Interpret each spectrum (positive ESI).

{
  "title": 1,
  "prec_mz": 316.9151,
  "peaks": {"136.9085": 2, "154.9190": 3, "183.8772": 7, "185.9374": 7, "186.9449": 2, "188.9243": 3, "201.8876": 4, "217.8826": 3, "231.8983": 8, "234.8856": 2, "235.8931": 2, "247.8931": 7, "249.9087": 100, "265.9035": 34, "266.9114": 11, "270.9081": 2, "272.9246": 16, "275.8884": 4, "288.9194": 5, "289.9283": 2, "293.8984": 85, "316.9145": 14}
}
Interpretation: Likely inorganic or metal-containing ion. (p = 0.80). RT 758 s.

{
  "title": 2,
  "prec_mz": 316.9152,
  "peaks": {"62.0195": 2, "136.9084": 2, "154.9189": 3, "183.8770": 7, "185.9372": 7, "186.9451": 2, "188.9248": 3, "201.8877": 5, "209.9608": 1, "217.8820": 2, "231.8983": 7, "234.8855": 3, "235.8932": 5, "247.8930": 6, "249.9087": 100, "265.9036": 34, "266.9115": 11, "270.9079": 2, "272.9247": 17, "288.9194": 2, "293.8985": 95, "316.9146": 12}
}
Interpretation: Likely inorganic or metal-containing ion. (p = 0.80). RT 766 s.

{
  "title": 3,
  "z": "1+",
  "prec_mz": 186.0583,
  "peaks": {"59.9404": 2, "64.9966": 1, "67.0416": 1, "93.0571": [31, "C6H7N+•"], "100.8963": 1, "102.1241": 1, "106.0650": [47, "C7H8N+ (loss of CH4O2S)"], "118.9776": 2, "118.9831": 1, "121.9660": 2, "168.0473": [8, "C8H10NOS+ (loss of H2O)"], "186.0580": [100, "precursor"]}
}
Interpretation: C8H12NO2S+; most likely C8H11NO2S as [M+H]+. No structure assigned. Class: Pyridines and derivatives. (p = 0.79). RT 768 s.

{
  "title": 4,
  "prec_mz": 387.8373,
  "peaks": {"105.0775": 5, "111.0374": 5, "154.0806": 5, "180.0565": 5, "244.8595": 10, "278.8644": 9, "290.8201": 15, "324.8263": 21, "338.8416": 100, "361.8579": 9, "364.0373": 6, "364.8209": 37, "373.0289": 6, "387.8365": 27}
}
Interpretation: Likely inorganic or metal-containing ion. (p = 0.80). RT 766 s.

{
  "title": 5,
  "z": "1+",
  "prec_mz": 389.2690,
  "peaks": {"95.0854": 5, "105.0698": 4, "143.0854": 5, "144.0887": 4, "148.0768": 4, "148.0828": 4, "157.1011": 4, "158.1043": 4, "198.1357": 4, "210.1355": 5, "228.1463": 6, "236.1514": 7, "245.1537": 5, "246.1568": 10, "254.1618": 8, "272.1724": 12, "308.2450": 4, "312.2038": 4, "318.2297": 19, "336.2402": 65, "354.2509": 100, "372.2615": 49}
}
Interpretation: The ion is C24H37O4+. Much of the strong signal is not assigned to this ion. RT 755 s.

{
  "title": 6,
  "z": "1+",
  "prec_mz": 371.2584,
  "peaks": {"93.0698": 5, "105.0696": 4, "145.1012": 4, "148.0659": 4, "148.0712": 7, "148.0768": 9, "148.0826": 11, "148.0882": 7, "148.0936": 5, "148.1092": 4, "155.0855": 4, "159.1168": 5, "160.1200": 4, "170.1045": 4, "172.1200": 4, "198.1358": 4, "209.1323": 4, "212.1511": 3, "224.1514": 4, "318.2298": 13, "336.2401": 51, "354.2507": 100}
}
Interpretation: The ion is C24H35O3+. This scan alone may not settle the call. Much of the strong signal is not assigned to this ion. RT 756 s.

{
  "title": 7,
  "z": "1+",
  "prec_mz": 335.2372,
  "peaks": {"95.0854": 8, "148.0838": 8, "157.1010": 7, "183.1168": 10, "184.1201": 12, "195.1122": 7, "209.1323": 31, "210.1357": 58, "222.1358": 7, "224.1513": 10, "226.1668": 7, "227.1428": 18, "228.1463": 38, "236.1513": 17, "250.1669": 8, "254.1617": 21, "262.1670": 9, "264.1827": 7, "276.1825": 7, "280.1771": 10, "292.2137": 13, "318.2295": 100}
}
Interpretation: Tentative composition C24H31O+. This scan alone may not settle the call. Much of the strong signal is not assigned to this ion. RT 754 s.

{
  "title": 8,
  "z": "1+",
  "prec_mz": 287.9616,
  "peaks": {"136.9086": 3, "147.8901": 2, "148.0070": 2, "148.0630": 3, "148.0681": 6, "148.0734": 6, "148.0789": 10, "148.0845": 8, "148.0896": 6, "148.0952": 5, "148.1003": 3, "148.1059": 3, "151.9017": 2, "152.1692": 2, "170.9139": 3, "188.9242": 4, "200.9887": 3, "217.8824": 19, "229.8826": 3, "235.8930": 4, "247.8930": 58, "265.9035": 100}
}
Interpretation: Likely inorganic or metal-containing ion. (p = 0.80). RT 762 s.

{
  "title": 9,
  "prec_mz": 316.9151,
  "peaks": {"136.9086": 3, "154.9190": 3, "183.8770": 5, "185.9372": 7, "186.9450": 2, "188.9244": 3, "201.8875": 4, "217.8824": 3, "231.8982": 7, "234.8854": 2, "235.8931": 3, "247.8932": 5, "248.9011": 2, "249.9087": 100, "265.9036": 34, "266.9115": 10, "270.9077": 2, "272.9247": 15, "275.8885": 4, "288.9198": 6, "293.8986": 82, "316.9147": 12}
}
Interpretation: Likely inorganic or metal-containing ion. (p = 0.80). RT 760 s.

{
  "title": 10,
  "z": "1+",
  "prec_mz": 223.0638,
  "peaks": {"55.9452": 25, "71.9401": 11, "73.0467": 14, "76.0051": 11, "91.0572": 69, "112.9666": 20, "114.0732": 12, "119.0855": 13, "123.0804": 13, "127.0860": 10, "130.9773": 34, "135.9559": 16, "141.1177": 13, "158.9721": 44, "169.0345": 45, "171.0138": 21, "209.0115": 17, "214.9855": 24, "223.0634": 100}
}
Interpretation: Small ions: 119.0855 C9H11+. RT 759 s.

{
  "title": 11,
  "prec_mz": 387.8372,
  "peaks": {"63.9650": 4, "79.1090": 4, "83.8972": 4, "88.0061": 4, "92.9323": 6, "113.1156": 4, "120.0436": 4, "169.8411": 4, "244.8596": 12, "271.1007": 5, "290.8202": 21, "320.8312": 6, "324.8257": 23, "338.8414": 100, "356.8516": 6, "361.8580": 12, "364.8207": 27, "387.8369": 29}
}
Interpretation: Likely inorganic or metal-containing ion. (p = 0.80). RT 761 s.

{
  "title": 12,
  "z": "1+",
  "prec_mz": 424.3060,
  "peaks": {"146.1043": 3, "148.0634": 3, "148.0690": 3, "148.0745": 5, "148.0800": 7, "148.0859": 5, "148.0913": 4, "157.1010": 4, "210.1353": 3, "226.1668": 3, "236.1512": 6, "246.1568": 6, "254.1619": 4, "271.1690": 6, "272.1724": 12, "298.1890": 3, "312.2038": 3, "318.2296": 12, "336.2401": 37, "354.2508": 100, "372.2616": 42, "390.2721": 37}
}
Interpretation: The ion is C24H42NO5+. This scan alone may not settle the call. Much of the strong signal is not assigned to this ion. RT 756 s.

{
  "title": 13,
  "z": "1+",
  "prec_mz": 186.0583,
  "peaks": {"78.9269": 1, "92.0493": 2, "93.0571": [32, "C6H7N+•"], "95.1226": 1, "100.9669": 1, "106.0650": [53, "C7H8N+ (loss of CH4O2S)"], "108.8811": 1, "117.9796": 1, "118.9775": 1, "121.9662": 2, "148.0431": 1, "148.0633": 2, "148.0685": 2, "148.0740": 3, "148.0796": 5, "148.0853": 4, "148.0907": 3, "148.0960": 2, "148.1167": 1, "150.0372": 1, "168.0474": [11, "C8H10NOS+ (loss of H2O)"], "186.0580": [100, "precursor"]}
}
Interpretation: C8H12NO2S+; most likely C8H11NO2S as [M+H]+. No structure assigned. (p = 0.80). RT 759 s.

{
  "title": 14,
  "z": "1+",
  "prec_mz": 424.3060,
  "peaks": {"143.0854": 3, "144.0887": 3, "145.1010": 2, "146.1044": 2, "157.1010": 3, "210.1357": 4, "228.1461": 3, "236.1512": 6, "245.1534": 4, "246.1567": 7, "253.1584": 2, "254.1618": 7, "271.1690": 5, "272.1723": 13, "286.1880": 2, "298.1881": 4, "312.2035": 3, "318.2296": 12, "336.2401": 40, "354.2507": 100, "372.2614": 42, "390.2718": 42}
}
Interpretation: The ion is C24H42NO5+. This scan alone may not settle the call. Much of the strong signal is not assigned to this ion. RT 752 s.

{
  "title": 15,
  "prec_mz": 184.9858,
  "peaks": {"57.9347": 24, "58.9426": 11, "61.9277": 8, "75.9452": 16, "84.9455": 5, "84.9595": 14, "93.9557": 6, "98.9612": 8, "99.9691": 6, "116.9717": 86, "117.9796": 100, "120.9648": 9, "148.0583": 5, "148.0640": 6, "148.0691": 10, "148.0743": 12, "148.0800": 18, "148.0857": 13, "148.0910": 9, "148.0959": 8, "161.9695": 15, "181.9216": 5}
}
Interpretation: Likely inorganic or metal-containing ion. This scan alone may not settle the call. (p = 0.78). RT 766 s.

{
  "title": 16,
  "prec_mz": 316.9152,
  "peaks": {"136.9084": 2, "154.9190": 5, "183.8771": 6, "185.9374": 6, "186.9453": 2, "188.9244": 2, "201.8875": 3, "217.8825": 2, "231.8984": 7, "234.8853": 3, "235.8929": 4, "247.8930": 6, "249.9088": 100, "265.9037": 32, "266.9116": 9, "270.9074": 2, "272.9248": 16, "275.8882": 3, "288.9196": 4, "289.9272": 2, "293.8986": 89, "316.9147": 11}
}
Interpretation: Likely inorganic or metal-containing ion. (p = 0.80). RT 763 s.

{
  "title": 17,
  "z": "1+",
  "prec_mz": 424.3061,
  "peaks": {"143.0854": [6, "C11H11+"], "145.1010": [5, "C11H13+"], "157.1011": [5, "C12H13+"], "169.1011": 3, "183.1167": [4, "C14H15+"], "185.1323": 4, "197.1323": 4, "209.1323": [7, "C16H17+"], "225.1636": [4, "C17H21+"], "227.1429": [5, "C16H19O+"], "235.1480": 8, "245.1534": 10, "253.1584": 8, "271.1690": 18, "285.1845": 4, "297.1846": 5, "317.2261": 13, "335.2366": [39, "C24H31O+ (loss of H11NO4)"], "353.2472": [100, "C24H33O2+ (loss of H9NO3)"], "371.2579": [42, "C24H35O3+ (loss of 2 H2O + NH3)"], "389.2685": [41, "C24H37O4+ (loss of H2O + NH3)"], "424.3056": [3, "precursor"]}
}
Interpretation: Tentatively 7-Ketodeoxycholic acid, CC(CCC(=O)O)C1CCC2C3C(=O)CC4CC(O)CCC4(C)C3CC(O)C12C (C24H38O5, [M+NH4]+). Class: Steroids and steroid derivatives. (p = 0.66). RT 755 s.
Candidates for C24H38O5 [M+NH4]+, with the chance of each: 7-Ketodeoxycholic acid, CC(CCC(=O)O)C1CCC2C3C(=O)CC4CC(O)CCC4(C)C3CC(O)C12C, p=0.66; none of these, p=0.34

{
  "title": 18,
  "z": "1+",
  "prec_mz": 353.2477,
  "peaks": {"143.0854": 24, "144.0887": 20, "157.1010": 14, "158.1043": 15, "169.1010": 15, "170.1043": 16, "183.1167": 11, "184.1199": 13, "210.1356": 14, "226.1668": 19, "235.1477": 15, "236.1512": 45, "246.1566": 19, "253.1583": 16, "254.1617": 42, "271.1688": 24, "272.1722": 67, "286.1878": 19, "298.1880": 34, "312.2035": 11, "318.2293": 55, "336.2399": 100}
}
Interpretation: The ion is C24H33O2+. This scan alone may not settle the call. Much of the strong signal is not assigned to this ion. RT 754 s.

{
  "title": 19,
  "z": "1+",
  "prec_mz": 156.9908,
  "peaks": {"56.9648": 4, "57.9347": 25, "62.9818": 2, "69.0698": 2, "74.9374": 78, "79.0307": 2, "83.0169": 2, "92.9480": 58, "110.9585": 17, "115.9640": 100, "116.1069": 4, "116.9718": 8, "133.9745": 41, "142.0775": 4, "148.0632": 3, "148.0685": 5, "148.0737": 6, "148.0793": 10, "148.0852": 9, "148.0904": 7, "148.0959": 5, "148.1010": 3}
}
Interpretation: Likely inorganic or metal-containing ion. (p = 0.80). RT 765 s.

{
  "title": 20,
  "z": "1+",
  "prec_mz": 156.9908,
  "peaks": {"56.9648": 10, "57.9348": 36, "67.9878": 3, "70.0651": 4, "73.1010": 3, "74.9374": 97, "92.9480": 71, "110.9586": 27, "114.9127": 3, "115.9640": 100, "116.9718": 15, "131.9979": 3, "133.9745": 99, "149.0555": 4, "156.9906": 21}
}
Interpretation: Likely inorganic or metal-containing ion. (p = 0.80). RT 762 s.

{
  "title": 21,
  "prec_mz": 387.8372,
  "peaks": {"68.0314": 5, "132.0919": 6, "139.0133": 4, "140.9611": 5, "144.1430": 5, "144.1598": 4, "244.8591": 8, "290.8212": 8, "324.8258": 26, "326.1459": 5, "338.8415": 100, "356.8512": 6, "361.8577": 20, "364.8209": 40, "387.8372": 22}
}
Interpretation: Likely inorganic or metal-containing ion. (p = 0.80). RT 764 s.

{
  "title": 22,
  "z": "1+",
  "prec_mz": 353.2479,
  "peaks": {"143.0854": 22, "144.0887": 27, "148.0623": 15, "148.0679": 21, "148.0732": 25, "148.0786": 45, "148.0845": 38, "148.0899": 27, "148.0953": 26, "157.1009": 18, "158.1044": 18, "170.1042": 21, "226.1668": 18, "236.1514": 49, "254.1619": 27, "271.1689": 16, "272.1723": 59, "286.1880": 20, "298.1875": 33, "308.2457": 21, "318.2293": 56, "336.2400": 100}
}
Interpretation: The ion is C24H33O2+. This scan alone may not settle the call. Much of the strong signal is not assigned to this ion. RT 758 s.

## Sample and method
Organism: Escherichia coli
Acquired on: Orbitrap Fusion Lumos
Preparation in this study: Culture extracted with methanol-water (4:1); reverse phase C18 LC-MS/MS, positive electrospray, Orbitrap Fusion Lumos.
Run details: strain: BL21(DE3); method: C18 reverse phase, positive ESI, Orbitrap Fusion Lumos; treatment: untreated; bile acid set: unconjugated (CD); extract: methanol-water (4:1); genotype: expressing Bifidobacterium bile salt hydrolase; material: bacterial culture
Data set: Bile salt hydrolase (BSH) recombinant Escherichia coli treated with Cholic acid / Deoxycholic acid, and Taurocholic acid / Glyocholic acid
